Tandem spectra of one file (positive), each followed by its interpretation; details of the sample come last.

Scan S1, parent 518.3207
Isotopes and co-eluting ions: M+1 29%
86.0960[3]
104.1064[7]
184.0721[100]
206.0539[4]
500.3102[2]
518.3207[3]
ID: C26H49NO7P+; most likely C26H48NO7P as [M+H]+. No structure assigned. Class: Glycerophospholipids. tR 60 s. Energy setting: 27.
Annotated peaks: 104.1064: C5H14NO+; 184.0721: C5H15NO4P+; 518.3207: precursor

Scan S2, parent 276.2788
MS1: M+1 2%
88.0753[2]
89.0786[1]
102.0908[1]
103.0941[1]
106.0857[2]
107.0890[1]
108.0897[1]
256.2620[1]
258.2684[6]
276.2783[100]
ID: Mass differences fit H2O to 258.2684. tR 65 s. Energy setting: 27.

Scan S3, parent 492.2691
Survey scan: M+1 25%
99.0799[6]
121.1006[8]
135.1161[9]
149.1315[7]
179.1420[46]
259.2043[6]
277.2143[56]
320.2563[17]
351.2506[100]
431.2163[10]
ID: Tentatively the lipid LPE 18:3;O (C23H42NO8P, [M+H]+). tR 62 s. Energy setting: 27.
Annotated peaks: 99.0799: C6H11O+; 121.1006: C9H13+; 135.1161: C10H15+; 149.1315: C11H17+; 179.1420: C12H19O+; 259.2043: C18H27O+; 277.2143: C18H29O2+; 320.2563: C20H34NO2+ loss of C3H9O6P; 351.2506: C21H35O4+ loss of C2H8NO4P; 431.2163: C21H36O7P+ loss of C2H7NO

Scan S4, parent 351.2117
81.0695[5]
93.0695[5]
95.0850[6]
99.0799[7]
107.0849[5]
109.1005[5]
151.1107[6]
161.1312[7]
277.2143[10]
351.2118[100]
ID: Small ions: 109.1005 C8H13+, 107.0849 C8H11+, 95.0850 C7H11+, 93.0695 C7H9+, 81.0695 C6H9+. Formula candidates: C18H32NaO5+, score 0.17. The spectrum may be mixed. tR 61 s. Energy setting: 27.

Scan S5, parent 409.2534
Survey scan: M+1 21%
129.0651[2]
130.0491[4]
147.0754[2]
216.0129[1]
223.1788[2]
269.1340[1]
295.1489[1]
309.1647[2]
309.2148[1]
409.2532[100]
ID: Small ions: 130.0491 C5H8NO3+. tR 62 s. Energy setting: 27.

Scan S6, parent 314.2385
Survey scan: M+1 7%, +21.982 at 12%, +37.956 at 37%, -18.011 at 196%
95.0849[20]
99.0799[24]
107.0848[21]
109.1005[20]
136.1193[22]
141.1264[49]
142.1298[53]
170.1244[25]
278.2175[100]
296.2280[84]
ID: Ion formula probably C18H33O4+. What was isolated is the M+1 isotope of that ion. tR 61 s. Energy setting: 27.

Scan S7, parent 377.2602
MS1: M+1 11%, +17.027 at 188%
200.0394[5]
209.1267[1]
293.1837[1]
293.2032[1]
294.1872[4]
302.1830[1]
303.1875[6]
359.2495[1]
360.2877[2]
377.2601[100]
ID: Ion formula probably C21H34N3O3+. What was isolated is the M+1 isotope of that ion. tR 65 s. Energy setting: 27.

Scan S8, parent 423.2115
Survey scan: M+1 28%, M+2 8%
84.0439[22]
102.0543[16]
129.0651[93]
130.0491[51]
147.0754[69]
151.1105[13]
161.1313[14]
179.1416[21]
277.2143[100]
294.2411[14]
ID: Small ions: 130.0491 C5H8NO3+, 102.0543 C4H8NO2+, 84.0439 C4H6NO+. Formula candidates: C21H31N2O7+, score 0.17. tR 66 s. Energy setting: 27.

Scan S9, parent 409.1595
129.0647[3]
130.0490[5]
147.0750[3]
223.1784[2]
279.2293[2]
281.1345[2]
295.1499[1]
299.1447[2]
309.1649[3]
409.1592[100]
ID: The ion is C22H26NaO6+. Another ion of the same compound would help confirm this. The spectrum may be mixed. tR 61 s. Energy setting: 27.

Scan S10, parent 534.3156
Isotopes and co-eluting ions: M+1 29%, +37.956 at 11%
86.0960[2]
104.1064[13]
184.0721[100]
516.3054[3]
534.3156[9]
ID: Probably PC 18:2, C26H48NO8P, as [M+H]+. tR 63 s. Energy setting: 27.
Annotated peaks: 104.1064: C5H14NO+; 184.0721: C5H15NO4P+; 534.3156: precursor

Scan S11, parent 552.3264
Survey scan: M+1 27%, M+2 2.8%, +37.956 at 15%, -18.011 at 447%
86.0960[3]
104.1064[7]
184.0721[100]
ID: Tentatively the lipid PC 18:1;O (C26H50NO9P, [M+H]+). tR 62 s. Energy setting: 27.
Annotated peaks: 104.1064: C5H14NO+; 184.0721: C5H15NO4P+

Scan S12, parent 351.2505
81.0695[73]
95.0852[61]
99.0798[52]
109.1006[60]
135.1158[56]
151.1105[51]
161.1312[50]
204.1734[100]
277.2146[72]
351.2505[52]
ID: C21H35O4+; most likely C21H34O4 as [M+H]+. No structure assigned. The spectrum may be mixed. tR 66 s. Energy setting: 27.
Annotated peaks: 81.0695: C6H9+; 95.0852: C7H11+; 99.0798: C6H11O+; 109.1006: C8H13+; 135.1158: C10H15+; 151.1105: C10H15O+; 161.1312: C12H17+ loss of C9H18O4; 277.2146: C18H29O2+ loss of C3H6O2; 351.2505: precursor

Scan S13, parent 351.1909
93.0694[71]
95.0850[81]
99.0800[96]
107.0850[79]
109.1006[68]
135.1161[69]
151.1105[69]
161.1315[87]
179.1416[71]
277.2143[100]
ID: Small ions: 161.1315 C12H17+, 135.1161 C10H15+, 109.1006 C8H13+, 107.0850 C8H11+, 95.0850 C7H11+, 93.0694 C7H9+. The spectrum may be mixed. tR 62 s. Energy setting: 27.

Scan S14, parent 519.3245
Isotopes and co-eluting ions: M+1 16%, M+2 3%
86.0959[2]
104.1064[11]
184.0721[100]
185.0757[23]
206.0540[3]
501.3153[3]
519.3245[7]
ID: Tentatively the lipid LPC 18:3 (C26H48NO7P, [M+H]+). What was isolated is the M+1 isotope of that ion. tR 63 s. Energy setting: 27.

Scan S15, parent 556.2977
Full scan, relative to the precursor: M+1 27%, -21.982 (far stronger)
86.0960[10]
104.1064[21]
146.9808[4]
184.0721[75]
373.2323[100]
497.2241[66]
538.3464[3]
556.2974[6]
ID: Probably PC 18:2, C26H48NO8P, as [M+Na]+. Another ion of the same compound would help confirm this. tR 61 s. Energy setting: 27.
Annotated peaks: 86.0960: C5H12N+; 104.1064: C5H14NO+; 146.9808: C2H5NaO4P+; 497.2241: C23H39NaO8P+ loss of C3H9N; 556.2974: precursor

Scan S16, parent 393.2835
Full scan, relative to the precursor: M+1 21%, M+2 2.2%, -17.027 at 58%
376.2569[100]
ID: Ion formula probably C21H37N4O3+. Another ion of the same compound would help confirm this. tR 62 s. Energy setting: 27.
Annotated peaks: 376.2569: C21H34N3O3+ loss of NH3

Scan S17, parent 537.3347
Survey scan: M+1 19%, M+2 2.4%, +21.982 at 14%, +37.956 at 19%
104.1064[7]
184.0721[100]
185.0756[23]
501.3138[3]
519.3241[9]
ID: Tentatively the lipid LPC 18:2;O (C26H50NO8P, [M+H]+). What was isolated is the M+1 isotope of that ion. tR 60 s. Energy setting: 27.

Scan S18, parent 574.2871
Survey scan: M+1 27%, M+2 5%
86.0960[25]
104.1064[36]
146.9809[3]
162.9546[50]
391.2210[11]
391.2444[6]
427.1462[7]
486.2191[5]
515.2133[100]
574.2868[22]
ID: Mass differences fit C3H9N to 515.2133. Small ions: 104.1064 C5H14NO+, 86.0960 C5H12N+. tR 60 s. Energy setting: 27.

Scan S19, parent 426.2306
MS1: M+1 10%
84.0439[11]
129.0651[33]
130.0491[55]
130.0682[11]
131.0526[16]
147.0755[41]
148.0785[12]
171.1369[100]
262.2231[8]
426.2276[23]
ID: Small ions: 130.0491 C5H8NO3+, 84.0439 C4H6NO+. tR 66 s. Energy setting: 27.

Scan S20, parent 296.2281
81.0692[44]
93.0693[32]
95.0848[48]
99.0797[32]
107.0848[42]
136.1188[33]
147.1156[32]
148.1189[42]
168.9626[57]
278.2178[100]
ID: Ion formula probably C18H31O3+. What was isolated is the M+1 isotope of that ion. The spectrum may be mixed. tR 66 s. Energy setting: 27.

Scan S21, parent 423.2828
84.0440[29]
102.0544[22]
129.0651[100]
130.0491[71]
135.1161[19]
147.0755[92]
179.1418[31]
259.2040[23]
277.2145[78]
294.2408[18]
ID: C21H40N2NaO5+; most likely C21H40N2O5 as [M+Na]+. No structure assigned. Another ion of the same compound would help confirm this. The spectrum may be mixed. tR 63 s. Energy setting: 27.
Annotated peaks: 84.0440: C4H6NO+; 102.0544: C4H8NO2+; 129.0651: C5H9N2O2+; 130.0491: C5H8NO3+; 135.1161: C10H15+; 147.0755: C5H11N2O3+; 179.1418: C12H19O+

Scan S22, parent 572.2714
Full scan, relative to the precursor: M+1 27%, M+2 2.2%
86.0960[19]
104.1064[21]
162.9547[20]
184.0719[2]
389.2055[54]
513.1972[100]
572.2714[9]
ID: Mass differences fit C3H9N to 513.1972. Small ions: 104.1064 C5H14NO+, 86.0960 C5H12N+. tR 60 s. Energy setting: 27.

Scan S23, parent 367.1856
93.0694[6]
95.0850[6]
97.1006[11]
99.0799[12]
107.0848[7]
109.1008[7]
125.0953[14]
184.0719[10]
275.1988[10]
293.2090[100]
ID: Small ions: 109.1008 C8H13+, 107.0848 C8H11+, 97.1006 C7H13+, 95.0850 C7H11+, 93.0694 C7H9+. The spectrum may be mixed. tR 66 s. Energy setting: 27.

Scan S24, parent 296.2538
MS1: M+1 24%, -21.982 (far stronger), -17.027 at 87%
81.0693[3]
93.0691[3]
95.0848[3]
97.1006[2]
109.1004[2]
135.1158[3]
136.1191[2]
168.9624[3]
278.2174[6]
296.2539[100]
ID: Small ions: 95.0848 C7H11+, 81.0693 C6H9+. tR 68 s. Energy setting: 27.

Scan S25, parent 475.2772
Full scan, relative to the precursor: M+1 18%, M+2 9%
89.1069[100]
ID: Ion formula probably C24H40N2NaO6+. Another ion of the same compound would help confirm this. tR 59 s. Energy setting: 27.
Annotated peaks: 89.1069: C4H13N2+

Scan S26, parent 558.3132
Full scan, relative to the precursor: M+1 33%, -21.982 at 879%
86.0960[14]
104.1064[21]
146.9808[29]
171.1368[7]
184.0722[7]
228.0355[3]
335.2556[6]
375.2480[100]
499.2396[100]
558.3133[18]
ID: Tentatively the lipid LPC 18:2;O (C26H50NO8P, [M+Na]+). Another ion of the same compound would help confirm this. tR 61 s. Energy setting: 27.
Annotated peaks: 86.0960: C5H12N+; 104.1064: C5H14NO+; 146.9808: C2H5NaO4P+; 171.1368: C10H19O2+; 499.2396: C23H41NaO8P+ loss of C3H9N; 558.3133: precursor

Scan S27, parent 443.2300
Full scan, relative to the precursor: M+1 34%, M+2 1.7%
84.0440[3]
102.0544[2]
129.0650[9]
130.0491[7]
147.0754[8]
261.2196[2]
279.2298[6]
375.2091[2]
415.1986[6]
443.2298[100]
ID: Mass differences fit C2H4 to 415.1986. Small ions: 130.0491 C5H8NO3+, 102.0544 C4H8NO2+, 84.0440 C4H6NO+. Formula candidates: C23H31N4O5+, score 0.10. tR 60 s. Energy setting: 27.

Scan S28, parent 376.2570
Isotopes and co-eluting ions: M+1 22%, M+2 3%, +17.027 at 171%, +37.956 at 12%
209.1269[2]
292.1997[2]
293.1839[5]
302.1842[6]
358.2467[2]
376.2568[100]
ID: Likely CC(C)(C)C(=O)Nc1cc(NC(=O)C(C)(C)C)cc(NC(=O)C(C)(C)C)c1 (C21H33N3O3, [M+H]+). Class: Benzene and substituted derivatives. tR 62 s. Energy setting: 27.
Possible structures for C21H33N3O3 [M+H]+ (probability): CC(C)(C)C(=O)Nc1cc(NC(=O)C(C)(C)C)cc(NC(=O)C(C)(C)C)c1: 0.76; none of these: 0.24
Annotated peaks: 209.1269: C11H17N2O2+ loss of C10H17NO; 292.1997: C16H26N3O2+ loss of C5H8O; 293.1839: C16H25N2O3+ loss of C5H9N; 302.1842: C17H24N3O2+ loss of C4H10O; 358.2467: C21H32N3O2+ loss of H2O; 376.2568: precursor

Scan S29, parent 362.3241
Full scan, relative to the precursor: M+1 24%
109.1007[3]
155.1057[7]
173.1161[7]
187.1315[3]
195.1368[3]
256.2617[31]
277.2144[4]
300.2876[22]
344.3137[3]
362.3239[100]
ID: Ion formula probably C20H44NO4+. tR 66 s. Energy setting: 27.
Annotated peaks: 109.1007: C8H13+; 155.1057: C9H15O2+; 173.1161: C9H17O3+ loss of C11H27NO; 187.1315: C10H19O3+ loss of C10H25NO; 195.1368: C12H19O2+ loss of C8H25NO2; 256.2617: C16H34NO+ loss of C4H10O3; 300.2876: C18H38NO2+ loss of C2H6O2; 344.3137: C20H42NO3+ loss of H2O; 362.3239: precursor

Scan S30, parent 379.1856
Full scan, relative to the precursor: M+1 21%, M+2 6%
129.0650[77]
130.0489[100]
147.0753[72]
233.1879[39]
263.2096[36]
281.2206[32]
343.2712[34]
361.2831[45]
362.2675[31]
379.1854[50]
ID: Small ions: 130.0489 C5H8NO3+. Formula candidates: C19H27N2O6+, score 0.12. tR 61 s. Energy setting: 27.

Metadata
Species: Helicoverpa armigera
Acquired on: Thermo Fusion Tribrid Orbitrap
Method: positive mode
Time: early response (0.5-6 h)
Treatment: artificial diet (control)
Material: whole larvae
Medium: artificial diet
Run details: sample source: Early
Project: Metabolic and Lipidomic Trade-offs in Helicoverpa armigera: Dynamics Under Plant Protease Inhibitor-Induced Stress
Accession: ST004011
